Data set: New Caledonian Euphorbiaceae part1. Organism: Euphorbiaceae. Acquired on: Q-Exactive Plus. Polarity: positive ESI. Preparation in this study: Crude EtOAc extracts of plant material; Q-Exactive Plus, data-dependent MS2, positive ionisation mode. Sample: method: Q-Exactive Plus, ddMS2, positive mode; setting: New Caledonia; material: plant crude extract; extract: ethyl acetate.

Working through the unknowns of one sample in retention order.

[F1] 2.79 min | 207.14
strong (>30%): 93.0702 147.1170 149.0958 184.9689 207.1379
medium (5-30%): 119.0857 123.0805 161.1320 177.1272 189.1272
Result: Fragments with one fitting formula: 123.0805 C8H11O+, 119.0857 C9H11+, 93.0702 C7H9+.

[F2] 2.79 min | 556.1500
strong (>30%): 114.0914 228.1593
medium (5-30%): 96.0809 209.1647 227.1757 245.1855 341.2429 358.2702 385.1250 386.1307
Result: Fragments with one fitting formula: 114.0914 C6H12NO+, 96.0809 C6H10N+.

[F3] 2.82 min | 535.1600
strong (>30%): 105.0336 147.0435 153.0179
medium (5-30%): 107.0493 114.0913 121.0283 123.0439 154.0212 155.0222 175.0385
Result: Fragments with one fitting formula: 123.0439 C7H7O2+, 114.0913 C6H12NO+, 107.0493 C7H7O+.
